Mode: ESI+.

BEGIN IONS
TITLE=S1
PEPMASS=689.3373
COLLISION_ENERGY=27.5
291.195 100 C18H27O3+
85.029 34 C4H5O2+
365.232 33 C21H33O5+
97.029 32 C5H5O2+
81.034 25 C5H5O+
61.029 25 C2H5O2+
69.034 24 C4H5O+
67.055 24 C5H7+
81.071 23 C6H9+
79.055 20 C6H7+
91.055 18 C7H7+
93.070 16 C7H9+
55.055 16 C4H7+
127.039 16 C6H7O3+
273.185 15 C18H25O2+
69.071 15 C5H9+
585.288 15
91.040 15 C3H7O3+
105.070 12 C8H9+
107.086 12 C8H11+
95.050 12 C6H7O+
223.133 12 C13H19O3+
97.102 11 C7H13+
119.086 11 C9H11+
109.101 11 C8H13+
125.096 11 C8H13O+
95.086 10 C7H11+
57.034 10 C3H5O+
END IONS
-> Best ion formula, uncertain: C33H53O15+.

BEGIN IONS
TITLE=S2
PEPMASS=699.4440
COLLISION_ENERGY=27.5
699.444 100 precursor
333.204 11 C18H30NaO4+
389.230 7 C21H34NaO5+
93.070 3 C7H9+
79.055 3 C6H7+
81.071 3 C6H9+
91.055 3 C7H7+
67.055 2 C5H7+
613.372 2
105.070 2 C8H9+
95.086 2 C7H11+
107.086 1 C8H11+
119.086 1 C9H11+
55.055 1 C4H7+
69.071 1 C5H9+
131.086 1 C10H11+
133.101 1 C10H13+
247.132 1 C13H20NaO3+
303.158 1 C16H24NaO4+
57.034 1 C3H5O+
95.050 1 C6H7O+
109.102 1 C8H13+
117.070 1 C9H9+
145.102 1 C11H13+
315.195 1 C20H27O3+
227.202 1
81.034 1 C5H5O+
129.070 1 C10H9+
END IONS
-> Best ion formula, uncertain: C39H64NaO9+.

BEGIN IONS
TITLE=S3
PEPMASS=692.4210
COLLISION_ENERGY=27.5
463.305 100
81.071 89 C6H9+
67.055 71 C5H7+
437.290 45 C25H41O6+
93.070 42 C7H9+
269.175 38 C15H25O4+
495.338 30
79.055 27 C6H7+
107.086 26 C8H11+
149.133 24 C11H17+
91.055 21 C7H7+
109.102 21 C8H13+
229.144 20 C12H21O4+
71.050 17 C4H7O+
69.071 16 C5H9+
95.086 16 C7H11+
55.055 16 C4H7+
83.086 16 C6H11+
133.101 15 C10H13+
121.101 15 C9H13+
423.275 14 C24H39O6+
97.065 10 C6H9O+
123.117 10 C9H15+
159.117 10 C12H15+
195.138 10 C12H19O2+
57.034 9 C3H5O+
105.070 9 C8H9+
451.307 9 C26H43O6+
END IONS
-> Best ion formula, uncertain: C34H62NO13+.

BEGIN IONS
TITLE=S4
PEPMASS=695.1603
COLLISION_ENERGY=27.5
177.055 100 C10H9O3+
145.028 63 C9H5O2+
261.076 36 C14H13O5+
117.034 22 C8H5O+
271.060 22 C15H11O5+
425.108 9 C19H21O11+
149.060 8 C9H9O2+
303.086 8 C16H15O6+
285.075 7 C16H13O5+
215.070 7 C13H11O3+
89.039 6 C7H5+
109.029 6 C6H5O2+
233.081 5 C13H13O4+
407.097 5 C19H19O10+
243.065 4 C14H11O4+
147.044 4
257.081 4
81.034 3
187.075 3
201.055 3
199.075 2
217.086 2
69.034 2
END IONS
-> C34H31O16+; most likely C34H30O16 as [M+H]+. No structure assigned.

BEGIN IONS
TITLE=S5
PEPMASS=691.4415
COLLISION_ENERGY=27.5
81.071 100 C6H9+
67.055 84 C5H7+
93.070 72 C7H9+
79.055 64 C6H7+
81.034 62 C5H5O+
91.055 47 C7H7+
95.086 39 C7H11+
173.045 32 C7H9O5+
105.070 31 C8H9+
107.086 30 C8H11+
55.055 27 C4H7+
691.443 27 precursor
69.034 26 C4H5O+
503.373 26 C31H51O5+
83.050 25 C5H7O+
97.029 24 C5H5O2+
121.101 23 C9H13+
133.102 22 C10H13+
69.071 21 C5H9+
159.117 20 C12H15+
135.117 20 C10H15+
131.086 19 C10H11+
335.258 19 C21H35O3+
119.086 18 C9H11+
95.050 17 C6H7O+
149.133 17 C11H17+
147.117 16 C11H15+
109.102 16 C8H13+
END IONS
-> Best ion formula, uncertain: C39H63O10+.

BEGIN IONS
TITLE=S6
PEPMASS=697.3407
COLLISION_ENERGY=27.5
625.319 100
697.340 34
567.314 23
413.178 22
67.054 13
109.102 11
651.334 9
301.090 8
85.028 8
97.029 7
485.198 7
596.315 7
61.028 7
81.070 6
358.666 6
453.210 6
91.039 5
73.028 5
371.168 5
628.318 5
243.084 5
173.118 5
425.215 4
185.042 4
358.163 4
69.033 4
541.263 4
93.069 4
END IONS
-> Low-mass fragments fit 109.102 C8H13+, 97.029 C5H5O2+, 91.039 C3H7O3+, 85.028 C4H5O2+, 81.070 C6H9+, 73.028 C3H5O2+, 67.054 C5H7+, 61.028 C2H5O2+. Tentative formulas, best first: C33H54NaO14+, score 0.36; C42H50ClN2O5+, score 0.08. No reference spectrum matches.

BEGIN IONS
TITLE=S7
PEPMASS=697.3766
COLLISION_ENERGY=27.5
697.377 100 precursor
625.319 11 C30H50NaO12+ loss of C4H8O
453.210 9 C21H34NaO9+
81.071 7 C6H9+
485.239 7 C24H37O10+
67.055 6 C5H7+
61.029 4 C2H5O2+
85.029 4 C4H5O2+
93.070 4 C7H9+
69.034 4 C4H5O+
97.029 4 C5H5O2+
71.050 3 C4H7O+
91.055 3 C7H7+
79.055 3 C6H7+
73.029 3 C3H5O2+
107.086 3 C8H11+
91.039 3 C3H7O3+
243.084 2 C9H16NaO6+
567.313 2 C28H48NaO10+
133.101 2 C10H13+
81.034 2 C5H5O+
149.133 2 C11H17+
57.034 2 C3H5O+
413.179 2 C18H30NaO9+
69.071 2 C5H9+
101.024 2 C4H5O3+
109.102 2 C8H13+
127.039 2 C6H7O3+
END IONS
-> Best ion formula, uncertain: C34H58NaO13+.

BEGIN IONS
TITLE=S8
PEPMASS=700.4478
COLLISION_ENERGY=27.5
341.305 100 C21H41O3+
57.071 40 C4H9+
700.447 32 precursor
71.086 30 C5H11+
359.315 29 C21H43O4+
95.086 23 C7H11+
267.268 22 C18H35O+
81.071 19 C6H9+
85.029 18 C4H5O2+
85.102 17 C6H13+
109.102 15 C8H13+
91.040 14 C3H7O3+
67.055 13 C5H7+
163.060 12 C6H11O5+
61.029 12 C2H5O2+
83.086 9 C6H11+
97.102 9 C7H13+
69.071 8 C5H9+
97.029 7 C5H5O2+
145.050 7 C6H9O4+
73.029 6 C3H5O2+
55.055 5 C4H7+
127.039 5 C6H7O3+
123.117 5 C9H15+
111.117 5 C8H15+
57.034 4 C3H5O+
285.279 4
136.062 3
END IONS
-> Best ion formula, uncertain: C33H66NO14+.

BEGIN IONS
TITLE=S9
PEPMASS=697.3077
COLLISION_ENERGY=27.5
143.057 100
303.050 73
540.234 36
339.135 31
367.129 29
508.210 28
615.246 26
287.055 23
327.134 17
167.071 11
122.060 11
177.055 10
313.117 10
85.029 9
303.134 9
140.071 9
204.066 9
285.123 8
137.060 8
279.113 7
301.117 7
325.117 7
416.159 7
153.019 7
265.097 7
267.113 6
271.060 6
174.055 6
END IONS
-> Low-mass fragments fit 167.071 C9H11O3+, 140.071 C7H10NO2+, 137.060 C8H9O2+, 122.060 C7H8NO+. No confident formula. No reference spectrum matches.

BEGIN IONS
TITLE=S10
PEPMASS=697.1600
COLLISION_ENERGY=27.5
287.055 100 C15H11O6+
449.108 33 C21H21O11+
271.060 4 C15H11O5+
153.018 3
697.159 3 precursor
END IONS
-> C30H33O19+; most likely C30H32O19 as [M+H]+. No structure assigned.

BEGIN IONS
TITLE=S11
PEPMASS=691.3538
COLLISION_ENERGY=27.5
349.238 100 C21H33O4+
107.086 53 C8H11+
275.201 51 C18H27O2+
79.055 49 C6H7+
85.029 46 C4H5O2+
93.071 46 C7H9+
67.055 43 C5H7+
61.029 41 C2H5O2+
81.071 40 C6H9+
105.070 39 C8H9+
91.055 39 C7H7+
97.029 38 C5H5O2+
97.065 32 C6H9O+
367.249 32 C21H35O5+
95.086 30 C7H11+
227.128 28 C12H19O4+
55.055 28 C4H7+
81.034 26 C5H5O+
189.112 26 C9H17O4+
91.040 26 C3H7O3+
119.086 25 C9H11+
125.096 24 C8H13O+
69.034 24 C4H5O+
97.102 23 C7H13+
149.096 23 C10H13O+
69.071 23 C5H9+
133.102 22 C10H13+
55.019 20 C3H3O+
END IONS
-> Best ion formula, uncertain: C33H55O15+.

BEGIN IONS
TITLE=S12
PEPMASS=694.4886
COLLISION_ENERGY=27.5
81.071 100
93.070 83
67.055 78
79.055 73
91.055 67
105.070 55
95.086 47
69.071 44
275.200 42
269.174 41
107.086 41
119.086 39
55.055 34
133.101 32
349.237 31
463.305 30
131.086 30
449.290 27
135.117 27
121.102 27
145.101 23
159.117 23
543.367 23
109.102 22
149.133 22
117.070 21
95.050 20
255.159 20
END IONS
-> Low-mass fragments fit 159.117 C12H15+, 149.133 C11H17+, 145.101 C11H13+, 135.117 C10H15+, 133.101 C10H13+, 131.086 C10H11+, 121.102 C9H13+, 119.086 C9H11+, 117.070 C9H9+, 109.102 C8H13+, 107.086 C8H11+, 105.070 C8H9+, 95.086 C7H11+, 95.050 C6H7O+. No confident formula. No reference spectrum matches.

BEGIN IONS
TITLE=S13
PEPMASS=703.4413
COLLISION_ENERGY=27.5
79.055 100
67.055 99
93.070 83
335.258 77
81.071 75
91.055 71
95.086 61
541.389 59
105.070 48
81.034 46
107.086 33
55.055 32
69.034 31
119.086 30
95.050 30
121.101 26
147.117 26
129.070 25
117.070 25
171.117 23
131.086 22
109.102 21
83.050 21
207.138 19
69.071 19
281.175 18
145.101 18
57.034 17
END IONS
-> Losses from the precursor: C6H10O5 to 541.389. Low-mass fragments fit 171.117 C13H15+, 147.117 C11H15+, 145.101 C11H13+, 131.086 C10H11+, 129.070 C10H9+, 121.101 C9H13+, 119.086 C9H11+, 117.070 C9H9+, 109.102 C8H13+, 107.086 C8H11+, 105.070 C8H9+, 95.086 C7H11+, 95.050 C6H7O+, 93.070 C7H9+, 91.055 C7H7+. No confident formula. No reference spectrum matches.

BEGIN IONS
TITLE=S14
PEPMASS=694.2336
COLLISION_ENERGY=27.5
111.044 100 C6H7O2+
175.060 91 C7H11O5+
139.039 73 C7H7O3+
157.049 65 C7H9O4+
83.050 56 C5H7O+
129.055 54 C6H9O3+
273.060 34 C11H13O8+
93.034 32 C6H5O+
147.044 26 C9H7O2+
85.029 19 C4H5O2+
121.029 19 C7H5O2+
67.055 17 C5H7+
119.049 16 C8H7O+
447.113 15 C18H23O13+
69.034 12 C4H5O+
65.039 11 C5H5+
99.008 8 C4H3O3+
95.050 8 C6H7O+
91.055 7 C7H7+
213.091 7 C14H13O2+
55.055 5 C4H7+
70.066 5
143.056 3
293.080 3
485.143 3
117.018 2
107.050 2
115.039 2
END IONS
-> C32H40NO16+; most likely C32H36O16 as [M+NH4]+. No structure assigned.

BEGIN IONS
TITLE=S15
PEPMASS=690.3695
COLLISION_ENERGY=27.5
493.279 100 C27H41O8+
227.128 67 C12H19O4+
283.154 60 C15H23O5+
163.112 56 C11H15O+
285.170 49 C15H25O5+
135.117 40 C10H15+
81.034 40 C5H5O+
93.070 36 C7H9+
211.133 34 C12H19O3+
95.086 33 C7H11+
81.071 32 C6H9+
267.159 32 C15H23O4+
475.270 32
79.055 30 C6H7+
107.086 28 C8H11+
91.055 27 C7H7+
67.055 27 C5H7+
193.122 26 C12H17O2+
145.101 25 C11H13+
105.070 23 C8H9+
95.050 21 C6H7O+
85.029 20 C4H5O2+
83.086 19 C6H11+
119.086 18 C9H11+
55.055 17 C4H7+
121.101 16 C9H13+
107.049 12 C7H7O+
57.034 11 C3H5O+
END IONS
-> Tentatively the lipid MGDG 24:5;O4 (C33H52O14, [M+NH4]+).

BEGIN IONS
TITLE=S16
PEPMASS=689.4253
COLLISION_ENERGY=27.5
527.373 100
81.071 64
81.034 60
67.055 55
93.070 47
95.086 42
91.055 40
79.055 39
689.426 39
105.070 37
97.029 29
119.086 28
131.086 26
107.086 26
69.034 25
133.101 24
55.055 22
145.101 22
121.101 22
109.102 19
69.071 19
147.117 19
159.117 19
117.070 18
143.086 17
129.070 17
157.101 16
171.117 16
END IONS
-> Losses from the precursor: C6H10O5 to 527.373. Low-mass fragments fit 171.117 C13H15+, 159.117 C12H15+, 157.101 C12H13+, 147.117 C11H15+, 145.101 C11H13+, 143.086 C11H11+, 133.101 C10H13+, 131.086 C10H11+, 129.070 C10H9+, 121.101 C9H13+, 119.086 C9H11+, 117.070 C9H9+, 109.102 C8H13+, 107.086 C8H11+, 105.070 C8H9+, 97.029 C5H5O2+, 95.086 C7H11+, 93.070 C7H9+, 91.055 C7H7+. No confident formula. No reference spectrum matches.

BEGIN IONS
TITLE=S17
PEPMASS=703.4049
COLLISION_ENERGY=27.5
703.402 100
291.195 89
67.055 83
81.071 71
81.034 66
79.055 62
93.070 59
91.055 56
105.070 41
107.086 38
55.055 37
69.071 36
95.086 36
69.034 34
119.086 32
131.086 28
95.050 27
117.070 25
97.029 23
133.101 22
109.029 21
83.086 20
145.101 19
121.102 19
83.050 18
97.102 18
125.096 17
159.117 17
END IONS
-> Low-mass fragments fit 159.117 C12H15+, 145.101 C11H13+, 133.101 C10H13+, 131.086 C10H11+, 125.096 C8H13O+, 121.102 C9H13+, 119.086 C9H11+, 117.070 C9H9+, 109.029 C6H5O2+, 107.086 C8H11+, 105.070 C8H9+, 97.102 C7H13+, 97.029 C5H5O2+, 95.086 C7H11+, 95.050 C6H7O+, 93.070 C7H9+, 91.055 C7H7+, 83.050 C5H7O+. No confident formula. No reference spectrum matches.

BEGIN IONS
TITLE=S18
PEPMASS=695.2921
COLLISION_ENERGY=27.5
373.139 100 C19H21N2O6+
313.118 39 C17H17N2O4+
341.113 11 C18H17N2O5+
267.113 11 C16H15N2O2+
239.118 8 C15H15N2O+
295.108 6 C17H15N2O3+
253.097 5 C15H13N2O2+
225.103 4 C14H13N2O+
143.056 4 C4H7N4O2+
359.123 4 C18H19N2O6+
211.087 4
168.066 3
374.143 2
167.071 2
108.045 2
241.097 2
END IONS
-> C35H43N4O11+; most likely C35H42N4O11 as [M+H]+. No structure assigned. Likely class: Tetrapyrroles and derivatives.

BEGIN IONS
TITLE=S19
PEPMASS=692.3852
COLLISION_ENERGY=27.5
211.133 100 C12H19O3+
285.170 87 C15H25O5+
81.034 87 C5H5O+
495.296 75 C27H43O8+
193.122 63 C12H17O2+
91.055 44 C7H7+
267.159 39 C15H23O4+
81.071 37 C6H9+
85.029 36 C4H5O2+
95.050 34 C6H7O+
79.055 32 C6H7+
83.086 31 C6H11+
105.070 30 C8H9+
67.055 29 C5H7+
477.285 27
119.086 24 C9H11+
459.274 23
93.070 23 C7H9+
83.050 22 C5H7O+
55.055 21 C4H7+
157.101 20 C12H13+
175.112 20 C12H15O+
147.117 20 C11H15+
57.034 17 C3H5O+
133.101 16 C10H13+
129.070 15 C10H9+
131.086 15 C10H11+
111.081 14 C7H11O+
END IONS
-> Tentatively the lipid MGDG 24:4;O4 (C33H54O14, [M+NH4]+).

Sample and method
Source given for the study: Wisteria sinensis
MS platform: Q Exactive
Dataset: Reference metabolome of Wisteria sinensis, several tissues, redundant spectra removed
